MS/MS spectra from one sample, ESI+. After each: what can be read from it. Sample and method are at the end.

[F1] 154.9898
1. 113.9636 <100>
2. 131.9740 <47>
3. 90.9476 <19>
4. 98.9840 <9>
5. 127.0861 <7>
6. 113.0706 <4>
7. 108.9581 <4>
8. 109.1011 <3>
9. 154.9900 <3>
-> Reads as inorganic or metal-containing ion. Retention 4.3 min.

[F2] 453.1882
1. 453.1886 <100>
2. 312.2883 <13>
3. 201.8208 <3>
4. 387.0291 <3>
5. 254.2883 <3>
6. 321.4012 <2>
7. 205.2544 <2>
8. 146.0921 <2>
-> Best ion formula, uncertain: C24H30NaO7+. This ion alone may not settle the call. Retention 4.4 min.

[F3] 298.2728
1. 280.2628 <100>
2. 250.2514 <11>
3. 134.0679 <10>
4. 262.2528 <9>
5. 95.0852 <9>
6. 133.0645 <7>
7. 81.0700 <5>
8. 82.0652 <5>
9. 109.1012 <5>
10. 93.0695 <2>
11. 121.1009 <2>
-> A weak lead: SPB 18:2;O2, C18H35NO2, [M+H]+. Retention 4.4 min.
Peak formulas, by exact mass: 280.2628 C18H34NO+ (loss of H2O) | 262.2528 C18H32N+ (loss of 2 H2O) | 250.2514 C17H32N+ (loss of CH4O2) | 109.1012 C8H13+ | 95.0852 C7H11+ | 82.0652 C5H8N+ | 81.0700 C6H9+

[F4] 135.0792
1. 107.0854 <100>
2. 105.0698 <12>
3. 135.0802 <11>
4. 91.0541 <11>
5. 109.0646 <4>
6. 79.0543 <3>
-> Ion C9H11O+, likely [M+H]+ of C9H10O; structure open. Retention 4.5 min.
Peak formulas, by exact mass: 135.0802 C9H11O+ (precursor) | 109.0646 C7H9O+ (loss of C2H2) | 107.0854 C8H11+ (loss of CO) | 105.0698 C8H9+ (loss of CH2O) | 91.0541 C7H7+ (loss of C2H4O)
Possible structures for C9H10O [M+H]+ (probability): Cinnamic alcohol, OCC=Cc1ccccc1, p=0.27 | 2,4-Dimethylbenzaldehyde, Cc1ccc(C=O)c(C)c1, p=0.11 | 2-but-1-en-3-yn-2-ylpent-2-enal, C#CC(=C)C(C=O)=CCC, p=0.03 | none of these, p=0.59

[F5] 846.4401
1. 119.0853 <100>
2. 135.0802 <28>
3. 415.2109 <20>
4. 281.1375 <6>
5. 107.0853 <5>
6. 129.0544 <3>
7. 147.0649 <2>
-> Tentatively Dimethyldibenzylidene sorbitol, Cc1ccc(C2OC3COC(c4ccc(C)c(C)c4)OC3C(C(O)CO)O2)cc1C or a related isomer (C24H30O6, [2M+NH4]+). This ion alone may not settle the call. Retention 4.5 min.
Peak formulas, by exact mass: 415.2109 C24H31O6+ | 281.1375 C15H21O5+ | 135.0802 C9H11O+ | 119.0853 C9H11+ | 107.0853 C8H11+

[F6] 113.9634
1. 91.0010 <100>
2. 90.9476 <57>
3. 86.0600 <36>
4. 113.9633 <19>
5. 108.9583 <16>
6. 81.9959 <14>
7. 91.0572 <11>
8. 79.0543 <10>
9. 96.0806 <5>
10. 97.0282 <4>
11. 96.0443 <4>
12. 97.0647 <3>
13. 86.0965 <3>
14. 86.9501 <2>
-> No annotation. Retention 4.6 min.

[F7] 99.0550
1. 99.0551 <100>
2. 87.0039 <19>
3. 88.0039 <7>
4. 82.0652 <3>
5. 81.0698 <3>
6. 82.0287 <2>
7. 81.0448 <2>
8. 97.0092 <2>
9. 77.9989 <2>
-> Ion C4H7N2O+, likely [M+H]+ of C4H6N2O; structure open. Retention 4.6 min.

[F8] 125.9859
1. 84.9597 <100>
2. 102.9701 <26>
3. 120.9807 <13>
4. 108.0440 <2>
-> Reads as calcium adduct ion (CaC3H4NO2+). Retention 4.6 min.

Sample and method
Organism or sample type: Homo sapiens
Acquired on: Q Exactive
Study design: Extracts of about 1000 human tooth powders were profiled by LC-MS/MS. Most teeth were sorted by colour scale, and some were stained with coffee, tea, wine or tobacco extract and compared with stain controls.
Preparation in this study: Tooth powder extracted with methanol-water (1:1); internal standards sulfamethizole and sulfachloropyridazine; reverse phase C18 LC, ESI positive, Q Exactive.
Extract: methanol-water (1:1)
Method: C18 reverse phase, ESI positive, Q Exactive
Clinical group: no disease reported
Material: tooth powder
Study: phase2 1000 teeth
